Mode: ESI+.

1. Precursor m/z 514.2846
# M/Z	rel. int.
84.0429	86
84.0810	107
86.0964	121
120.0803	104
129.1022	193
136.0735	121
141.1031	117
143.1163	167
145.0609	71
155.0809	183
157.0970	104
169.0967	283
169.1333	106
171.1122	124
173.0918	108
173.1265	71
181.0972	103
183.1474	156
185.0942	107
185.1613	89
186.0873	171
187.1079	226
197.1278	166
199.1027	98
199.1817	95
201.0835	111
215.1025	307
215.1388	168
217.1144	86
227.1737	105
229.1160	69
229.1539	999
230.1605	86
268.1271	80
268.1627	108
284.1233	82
Low-mass fragments fit 141.1031 C7H13N2O+, 120.0803 C8H10N+, 86.0964 C5H12N+, 84.0810 C5H10N+. Retention time: 3.2 min.

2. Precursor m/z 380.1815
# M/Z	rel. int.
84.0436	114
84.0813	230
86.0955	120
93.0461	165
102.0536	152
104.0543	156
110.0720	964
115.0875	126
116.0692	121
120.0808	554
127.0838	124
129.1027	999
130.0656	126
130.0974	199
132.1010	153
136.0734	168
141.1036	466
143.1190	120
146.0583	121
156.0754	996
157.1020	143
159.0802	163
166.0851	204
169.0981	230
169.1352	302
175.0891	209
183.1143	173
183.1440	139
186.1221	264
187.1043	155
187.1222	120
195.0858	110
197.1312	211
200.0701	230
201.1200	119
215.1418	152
Tentative composition C18H26N3O6+. This scan alone may not settle the call. Retention time: 3.2 min.
Peak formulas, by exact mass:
- 215.1418 C15H19O+ loss of C3H7N3O5
- 200.0701 C12H10NO2+ loss of C6H16N2O4
- 197.1312 C15H17+ loss of C3H9N3O6
- 195.0858 C7H15O6+ loss of C11H11N3
- 187.1222 C12H15N2+ loss of C6H11NO6
- 186.1221 C8H16N3O2+ loss of C10H10O4
- 169.0981 C8H13N2O2+
- 166.0851 C9H12NO2+
- 159.0802 C11H11O+
- 157.1020 C12H13+
- 156.0754 C6H10N3O2+
- 132.1010 C6H14NO2+
- 130.0974 C5H12N3O+
- 130.0656 C9H8N+
- 129.1027 C6H13N2O+
- 120.0808 C8H10N+
- 116.0692 C5H10NO2+
- 115.0875 C5H11N2O+
- 102.0536 C4H8NO2+
- 86.0955 C5H12N+
- 84.0813 C5H10N+
- 84.0436 C4H6NO+
Possible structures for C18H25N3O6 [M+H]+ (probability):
- 15% Asp-Val-Phe, CC(C)C(NC(=O)C(N)CC(=O)O)C(=O)NC(Cc1ccccc1)C(=O)O
- 8% Val-Asp-Phe, CC(C)C(N)C(=O)NC(CC(=O)O)C(=O)NC(Cc1ccccc1)C(=O)O
- 5% Asp-Phe-Val, CC(C)C(NC(=O)C(Cc1ccccc1)NC(=O)C(N)CC(=O)O)C(=O)O
- 72% other

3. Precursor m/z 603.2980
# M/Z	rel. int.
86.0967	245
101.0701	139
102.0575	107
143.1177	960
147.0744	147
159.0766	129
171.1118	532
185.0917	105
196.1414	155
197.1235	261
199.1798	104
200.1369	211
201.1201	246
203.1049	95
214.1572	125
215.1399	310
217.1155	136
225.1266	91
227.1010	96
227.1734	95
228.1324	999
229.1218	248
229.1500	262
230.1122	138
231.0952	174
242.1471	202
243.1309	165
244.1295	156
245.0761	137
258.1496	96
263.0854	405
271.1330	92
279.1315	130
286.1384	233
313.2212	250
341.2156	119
Low-mass fragments fit 101.0701 C4H9N2O+, 86.0967 C5H12N+. Commonly read as 86.0967 (leucine or isoleucine immonium), though other structures fit. Retention time: 3.3 min.

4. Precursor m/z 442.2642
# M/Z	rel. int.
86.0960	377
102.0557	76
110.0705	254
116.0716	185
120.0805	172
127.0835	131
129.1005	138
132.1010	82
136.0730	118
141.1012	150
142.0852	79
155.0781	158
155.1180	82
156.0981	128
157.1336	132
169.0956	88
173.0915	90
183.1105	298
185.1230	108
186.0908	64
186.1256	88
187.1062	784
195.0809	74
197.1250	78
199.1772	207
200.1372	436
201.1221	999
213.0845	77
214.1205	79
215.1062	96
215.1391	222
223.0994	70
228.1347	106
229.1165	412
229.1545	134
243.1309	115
C20H36N5O6+; most likely C20H35N5O6 as [M+H]+. No structure assigned. This scan alone may not settle the call. Retention time: 3.3 min.
Peak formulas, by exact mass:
- 243.1309 C6H19N4O6+ loss of C14H17N
- 229.1545 C11H21N2O3+
- 228.1347 C10H18N3O3+
- 215.1391 C10H19N2O3+
- 215.1062 C14H15O2+
- 201.1221 C9H17N2O3+
- 197.1250 C5H17N4O4+
- 195.0809 C14H11O+
- 186.0908 C12H12NO+
- 183.1105 C7H13N5O+•
- 173.0915 C7H13N2O3+
- 157.1336 C8H17N2O+
- 155.1180 C8H15N2O+
- 142.0852 C7H12NO2+
- 141.1012 C7H13N2O+
- 132.1010 C6H14NO2+
- 120.0805 C8H10N+
- 116.0716 C5H10NO2+
- 110.0705 C5H8N3+
- 102.0557 C4H8NO2+
- 86.0960 C5H12N+
Possible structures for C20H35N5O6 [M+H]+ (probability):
- 9% CCC(C)C(NC(=O)C1CCCN1C(=O)C(NC(=O)C(N)CC(N)=O)C(C)C)C(=O)O (in silico)
- 6% CC(C)CC(NC(=O)C1CCCN1C(=O)C(NC(=O)C(N)CC(N)=O)C(C)C)C(=O)O (in silico)
- 85% other

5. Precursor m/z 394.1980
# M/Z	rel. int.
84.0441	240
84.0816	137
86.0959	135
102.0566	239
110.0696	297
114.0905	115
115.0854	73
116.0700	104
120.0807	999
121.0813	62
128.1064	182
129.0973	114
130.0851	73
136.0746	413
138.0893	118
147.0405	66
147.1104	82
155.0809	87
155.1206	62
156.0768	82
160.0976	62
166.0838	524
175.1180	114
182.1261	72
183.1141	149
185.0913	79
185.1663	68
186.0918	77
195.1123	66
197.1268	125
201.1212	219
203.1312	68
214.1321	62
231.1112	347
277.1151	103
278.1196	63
[M+H]+ of C19H27N3O6; probably Glu-Val-Phe, CC(C)C(NC(=O)C(N)CCC(=O)O)C(=O)NC(Cc1ccccc1)C(=O)O or a near isomer. Retention time: 3.3 min.
Peak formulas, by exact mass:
- 231.1112 C13H15N2O2+ loss of C6H13NO4
- 214.1321 C13H16N3+ loss of C6H12O6
- 197.1268 C10H17N2O2+ loss of C9H11NO4
- 195.1123 C10H15N2O2+ loss of C9H13NO4
- 186.0918 C12H12NO+
- 185.0913 C8H13N2O3+
- 160.0976 C7H14NO3+
- 156.0768 C6H10N3O2+
- 155.0809 C7H11N2O2+
- 147.0405 C4H7N2O4+
- 136.0746 C8H10NO+
- 130.0851 C6H12NO2+
- 128.1064 C7H14NO+
- 120.0807 C8H10N+
- 116.0700 C5H10NO2+
- 115.0854 C5H11N2O+
- 114.0905 C6H12NO+
- 86.0959 C5H12N+
- 84.0816 C5H10N+
- 84.0441 C4H6NO+
Possible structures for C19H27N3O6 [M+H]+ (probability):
- 24% Glu-Val-Phe, CC(C)C(NC(=O)C(N)CCC(=O)O)C(=O)NC(Cc1ccccc1)C(=O)O
- 3% Val-Glu-Phe, CC(C)C(N)C(=O)NC(CCC(=O)O)C(=O)NC(Cc1ccccc1)C(=O)O
- 73% other

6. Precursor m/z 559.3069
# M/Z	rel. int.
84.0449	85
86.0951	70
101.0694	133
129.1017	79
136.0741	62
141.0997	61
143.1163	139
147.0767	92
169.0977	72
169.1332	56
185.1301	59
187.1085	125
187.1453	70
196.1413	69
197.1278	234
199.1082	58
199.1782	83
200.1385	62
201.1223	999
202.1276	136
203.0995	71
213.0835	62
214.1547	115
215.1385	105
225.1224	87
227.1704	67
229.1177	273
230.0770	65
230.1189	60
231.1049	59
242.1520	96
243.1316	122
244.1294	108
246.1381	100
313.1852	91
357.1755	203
Tentative composition C24H43N6O9+. Retention time: 3.3 min.
Peak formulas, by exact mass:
- 357.1755 C15H25N4O6+
- 246.1381 C19H18+•
- 244.1294 C10H18N3O4+
- 230.0770 C8H12N3O5+
- 225.1224 C11H17N2O3+
- 215.1385 C10H19N2O3+
- 214.1547 C10H20N3O2+
- 213.0835 C4H13N4O6+
- 201.1223 C9H17N2O3+
- 200.1385 C9H18N3O2+
- 199.1082 C9H15N2O3+
- 197.1278 C10H17N2O2+
- 196.1413 C5H18N5O3+
- 187.1085 C8H15N2O3+
- 169.1332 C9H17N2O+
- 169.0977 C8H13N2O2+
- 147.0767 C5H11N2O3+
- 129.1017 C6H13N2O+
- 86.0951 C5H12N+
- 84.0449 C4H6NO+

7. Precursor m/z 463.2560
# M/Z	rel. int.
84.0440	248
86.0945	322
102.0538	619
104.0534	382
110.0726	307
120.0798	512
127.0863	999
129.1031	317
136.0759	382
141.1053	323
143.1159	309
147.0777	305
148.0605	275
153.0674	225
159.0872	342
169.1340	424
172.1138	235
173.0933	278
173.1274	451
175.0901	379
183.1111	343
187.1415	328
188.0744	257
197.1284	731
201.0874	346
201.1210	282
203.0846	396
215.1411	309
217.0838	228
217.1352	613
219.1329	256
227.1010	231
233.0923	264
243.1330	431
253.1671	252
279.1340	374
Tentative composition C23H35N4O6+. This scan alone may not settle the call. Retention time: 3.3 min.
Peak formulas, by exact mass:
- 279.1340 C14H19N2O4+ loss of C9H16N2O2
- 243.1330 C11H19N2O4+
- 233.0923 C12H13N2O3+
- 227.1010 C10H15N2O4+
- 219.1329 C9H19N2O4+
- 203.0846 C16H11+
- 201.0874 C8H13N2O4+
- 197.1284 C10H17N2O2+
- 183.1111 C9H15N2O2+
- 173.1274 C8H17N2O2+
- 173.0933 C10H11N3+•
- 169.1340 C9H17N2O+
- 159.0872 C5H11N4O2+
- 148.0605 C5H10NO4+
- 147.0777 C8H9N3+•
- 136.0759 C8H10NO+
- 129.1031 C6H13N2O+
- 127.0863 C6H11N2O+
- 120.0798 C8H10N+
- 102.0538 C4H8NO2+
- 84.0440 C4H6NO+

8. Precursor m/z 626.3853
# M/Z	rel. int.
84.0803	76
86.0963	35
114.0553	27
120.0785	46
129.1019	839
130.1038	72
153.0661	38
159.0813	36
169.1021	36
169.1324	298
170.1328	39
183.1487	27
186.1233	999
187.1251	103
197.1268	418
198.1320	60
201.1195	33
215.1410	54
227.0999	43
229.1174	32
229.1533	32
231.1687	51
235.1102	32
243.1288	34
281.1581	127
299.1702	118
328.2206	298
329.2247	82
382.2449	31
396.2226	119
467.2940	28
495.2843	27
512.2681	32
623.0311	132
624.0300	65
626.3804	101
C29H52N7O8+; most likely C29H51N7O8 as [M+H]+. No structure assigned. Retention time: 3.3 min.
Peak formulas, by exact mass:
- 626.3804 precursor
- 396.2226 C18H30N5O5+
- 231.1687 C11H23N2O3+
- 186.1233 C8H16N3O2+
- 169.1324 C9H17N2O+
- 129.1019 C6H13N2O+
- 84.0803 C5H10N+

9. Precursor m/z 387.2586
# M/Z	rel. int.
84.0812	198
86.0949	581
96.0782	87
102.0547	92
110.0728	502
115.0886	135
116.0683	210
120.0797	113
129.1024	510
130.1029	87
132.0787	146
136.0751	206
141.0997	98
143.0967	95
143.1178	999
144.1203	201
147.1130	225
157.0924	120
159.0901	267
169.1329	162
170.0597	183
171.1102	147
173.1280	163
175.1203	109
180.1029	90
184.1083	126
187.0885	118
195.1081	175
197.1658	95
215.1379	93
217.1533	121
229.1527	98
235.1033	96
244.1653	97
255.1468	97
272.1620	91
Low-mass fragments fit 102.0547 C4H8NO2+, 84.0812 C5H10N+. Commonly read as 84.0812 (lysine or pipecolate immonium), though other structures fit. Retention time: 3.3 min.

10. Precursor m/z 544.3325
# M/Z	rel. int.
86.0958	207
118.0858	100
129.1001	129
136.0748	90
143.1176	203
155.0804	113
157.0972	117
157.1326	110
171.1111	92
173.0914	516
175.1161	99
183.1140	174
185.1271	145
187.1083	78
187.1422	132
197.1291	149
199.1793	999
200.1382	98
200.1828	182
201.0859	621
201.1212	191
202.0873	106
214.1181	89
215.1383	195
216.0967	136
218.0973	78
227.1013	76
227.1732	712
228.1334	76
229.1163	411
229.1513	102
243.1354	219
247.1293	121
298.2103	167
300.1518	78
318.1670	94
Tentative composition C25H46N5O8+. Retention time: 3.4 min.
Peak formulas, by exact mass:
- 300.1518 C8H22N5O7+
- 298.2103 C15H28N3O3+
- 247.1293 C10H19N2O5+
- 243.1354 C14H17N3O+•
- 228.1334 C10H18N3O3+
- 227.1013 C10H15N2O4+
- 218.0973 C16H12N+
- 216.0967 C8H14N3O4+
- 215.1383 C10H19N2O3+
- 214.1181 C9H16N3O3+
- 201.0859 C8H13N2O4+
- 200.1382 C9H18N3O2+
- 199.1793 C11H23N2O+
- 197.1291 C10H17N2O2+
- 187.1083 C8H15N2O3+
- 185.1271 C9H17N2O2+
- 173.0914 C7H13N2O3+
- 157.1326 C8H17N2O+
- 157.0972 C7H13N2O2+
- 155.0804 C7H11N2O2+
- 143.1176 C7H15N2O+
- 136.0748 C8H10NO+
- 118.0858 C5H12NO2+
- 86.0958 C5H12N+

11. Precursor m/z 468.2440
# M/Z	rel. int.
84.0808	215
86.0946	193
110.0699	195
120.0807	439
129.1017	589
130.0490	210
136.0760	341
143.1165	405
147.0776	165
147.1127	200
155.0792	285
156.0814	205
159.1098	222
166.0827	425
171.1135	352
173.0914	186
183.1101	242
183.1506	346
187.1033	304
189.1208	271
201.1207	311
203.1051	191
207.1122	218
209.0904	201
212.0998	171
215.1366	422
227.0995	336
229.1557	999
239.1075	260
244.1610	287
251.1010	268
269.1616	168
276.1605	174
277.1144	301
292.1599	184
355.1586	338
Low-mass fragments fit 156.0814 C11H10N+, 136.0760 C8H10NO+, 120.0807 C8H10N+, 84.0808 C5H10N+. Commonly read as 136.0760 (tyrosine immonium), 120.0807 (phenylalanine immonium), 84.0808 (lysine or pipecolate immonium), though other structures fit. Retention time: 3.4 min.

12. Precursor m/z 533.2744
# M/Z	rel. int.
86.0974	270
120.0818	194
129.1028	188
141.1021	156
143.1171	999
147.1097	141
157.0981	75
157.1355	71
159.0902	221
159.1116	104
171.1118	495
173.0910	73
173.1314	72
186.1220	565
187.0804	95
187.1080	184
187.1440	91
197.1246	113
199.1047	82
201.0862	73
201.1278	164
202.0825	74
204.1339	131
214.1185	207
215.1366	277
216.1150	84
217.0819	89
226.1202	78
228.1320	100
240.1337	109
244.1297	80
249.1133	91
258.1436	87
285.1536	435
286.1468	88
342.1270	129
Tentative composition C22H41N6O7S+. Retention time: 3.4 min.
Peak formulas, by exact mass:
- 342.1270 C14H20N3O7+ loss of C8H21N3S
- 286.1468 C14H24NO3S+
- 258.1436 C11H20N3O4+
- 244.1297 C10H18N3O4+
- 240.1337 C11H18N3O3+
- 216.1150 C9H18N3OS+
- 214.1185 C9H16N3O3+
- 204.1339 C8H18N3O3+
- 202.0825 C7H12N3O4+
- 201.1278 C14H17O+
- 201.0862 C8H13N2O4+
- 199.1047 C4H15N4O5+
- 197.1246 C5H17N4O4+
- 187.1440 C9H19N2O2+
- 187.1080 C8H15N2O3+
- 173.1314 C13H17+
- 173.0910 C7H13N2O3+
- 171.1118 C8H15N2O2+
- 159.1116 C7H15N2O2+
- 159.0902 C10H11N2+
- 157.0981 C7H13N2O2+
- 143.1171 C7H15N2O+
- 141.1021 C7H13N2O+
- 129.1028 C6H13N2O+
- 120.0818 C8H10N+
- 86.0974 C5H12N+

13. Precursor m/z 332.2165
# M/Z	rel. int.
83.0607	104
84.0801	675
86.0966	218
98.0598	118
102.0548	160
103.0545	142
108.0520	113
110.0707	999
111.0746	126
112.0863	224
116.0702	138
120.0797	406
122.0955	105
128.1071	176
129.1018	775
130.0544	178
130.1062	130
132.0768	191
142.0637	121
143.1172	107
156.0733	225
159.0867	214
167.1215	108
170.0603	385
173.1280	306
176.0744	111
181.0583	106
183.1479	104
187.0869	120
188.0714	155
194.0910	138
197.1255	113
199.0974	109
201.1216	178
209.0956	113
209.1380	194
C15H30N3O5+; most likely C15H29N3O5 as [M+H]+. No structure assigned. This scan alone may not settle the call. Retention time: 3.4 min.
Peak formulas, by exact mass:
- 209.1380 C9H21O5+ loss of C6H9N3
- 201.1216 C9H17N2O3+ loss of C6H13NO2
- 199.0974 C10H15O4+ loss of C5H15N3O
- 183.1479 C10H19N2O+ loss of C5H11NO4
- 173.1280 C8H17N2O2+ loss of C7H13NO3
- 170.0603 C11H8NO+ loss of C4H22N2O4
- 143.1172 C7H15N2O+ loss of C8H15NO4
- 142.0637 C10H8N+ loss of C5H22N2O5
- 132.0768 C4H10N3O2+
- 129.1018 C6H13N2O+
- 128.1071 C7H14NO+
- 122.0955 C8H12N+
- 120.0797 C8H10N+
- 116.0702 C5H10NO2+
- 112.0863 C5H10N3+
- 110.0707 C5H8N3+
- 103.0545 C8H7+
- 102.0548 C4H8NO2+
- 98.0598 C5H8NO+
- 86.0966 C5H12N+
- 84.0801 C5H10N+
- 83.0607 C4H7N2+
Possible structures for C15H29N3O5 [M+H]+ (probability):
- 6% Ser-Leu-Leu, CC(C)CC(NC(=O)C(CC(C)C)NC(=O)C(N)CO)C(=O)O
- 3% Ser-Leu-Ile, CCC(C)C(NC(=O)C(CC(C)C)NC(=O)C(N)CO)C(=O)O
- 3% Ser-Ile-Ile, CCC(C)C(NC(=O)C(NC(=O)C(N)CO)C(C)CC)C(=O)O
- 3% Ser-Ile-Leu, CCC(C)C(NC(=O)C(N)CO)C(=O)NC(CC(C)C)C(=O)O
- 85% other

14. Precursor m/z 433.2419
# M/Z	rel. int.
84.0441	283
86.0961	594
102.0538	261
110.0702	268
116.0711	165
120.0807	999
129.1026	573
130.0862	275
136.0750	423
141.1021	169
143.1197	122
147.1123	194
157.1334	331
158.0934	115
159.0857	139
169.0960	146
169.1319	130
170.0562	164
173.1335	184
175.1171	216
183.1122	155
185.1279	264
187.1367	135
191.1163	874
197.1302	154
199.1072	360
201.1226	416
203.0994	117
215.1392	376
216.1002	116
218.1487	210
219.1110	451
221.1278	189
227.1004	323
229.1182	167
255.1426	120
Low-mass fragments fit 129.1026 C6H13N2O+, 120.0807 C8H10N+, 116.0711 C5H10NO2+, 102.0538 C4H8NO2+, 86.0961 C5H12N+, 84.0441 C4H6NO+. Commonly read as 120.0807 (phenylalanine immonium), 86.0961 (leucine or isoleucine immonium), 84.0441 (glutamate or glutamine fragment), though other structures fit. Retention time: 3.4 min.

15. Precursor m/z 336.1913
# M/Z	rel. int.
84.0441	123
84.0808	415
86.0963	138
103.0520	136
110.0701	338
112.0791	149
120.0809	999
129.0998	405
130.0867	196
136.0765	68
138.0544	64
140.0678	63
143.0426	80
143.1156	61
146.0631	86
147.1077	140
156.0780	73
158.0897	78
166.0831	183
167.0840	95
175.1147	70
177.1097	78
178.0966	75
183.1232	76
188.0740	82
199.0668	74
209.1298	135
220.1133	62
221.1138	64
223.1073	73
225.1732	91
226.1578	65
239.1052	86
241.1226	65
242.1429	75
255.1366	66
C17H26N3O4+; most likely C17H25N3O4 as [M+H]+. No structure assigned. Retention time: 3.5 min.
Peak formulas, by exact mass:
- 241.1226 C16H17O2+ loss of CH9N3O2
- 239.1052 C16H15O2+ loss of CH11N3O2
- 226.1578 C16H20N+ loss of CH6N2O4
- 223.1073 C11H15N2O3+ loss of C6H11NO
- 220.1133 C16H14N+ loss of CH12N2O4
- 178.0966 C9H12N3O+ loss of C8H14O3
- 167.0840 C13H11+ loss of C4H15N3O4
- 166.0831 C4H12N3O4+ loss of C13H14
- 138.0544 C7H8NO2+ loss of C10H18N2O2
- 136.0765 C8H10NO+
- 130.0867 C6H12NO2+
- 120.0809 C8H10N+
- 110.0701 C5H8N3+
- 86.0963 C5H12N+
- 84.0808 C5H10N+
- 84.0441 C4H6NO+
Possible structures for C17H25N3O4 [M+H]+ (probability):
- 10% Gly-Leu-Phe, CC(C)CC(NC(=O)CN)C(=O)NC(Cc1ccccc1)C(=O)O
- 8% Leu-Gly-Phe, CC(C)CC(N)C(=O)NCC(=O)NC(Cc1ccccc1)C(=O)O
- 8% CC(=O)NC(Cc1ccccc1)C(=O)NC(CCCCN)C(=O)O
- 74% other

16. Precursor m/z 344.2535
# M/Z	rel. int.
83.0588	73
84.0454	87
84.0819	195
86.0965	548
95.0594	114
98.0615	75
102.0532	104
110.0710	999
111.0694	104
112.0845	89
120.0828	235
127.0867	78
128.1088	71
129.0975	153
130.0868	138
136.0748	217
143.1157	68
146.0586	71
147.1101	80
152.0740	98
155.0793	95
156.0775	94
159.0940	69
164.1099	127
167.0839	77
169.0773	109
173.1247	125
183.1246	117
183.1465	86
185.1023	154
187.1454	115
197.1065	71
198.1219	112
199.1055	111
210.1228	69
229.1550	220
Tentative formulas, best first: C17H34N3O4+ (48% of fragment height). Low-mass fragments fit 130.0868 C6H12NO2+, 86.0965 C5H12N+, 84.0454 C4H6NO+. Commonly read as 86.0965 (leucine or isoleucine immonium), though other structures fit. Retention time: 3.5 min.

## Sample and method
Source: Mus musculus
Acquired on: maXis
This injection: extract: methanol-water (7:3); health: healthy; background: antibiotic treated (ampicillin, vancomycin, neomycin, metronidazole); material: duodenum; method: C18 reverse phase, ESI positive, maXis Impact HD; treatment: gavage of phenylalanocholic, leucocholic and tyrosocholic acid mix
Study: Antibiotic Mice All Tissue
Tags: Antibiotics, Bile Acids, Mice tissue
MassIVE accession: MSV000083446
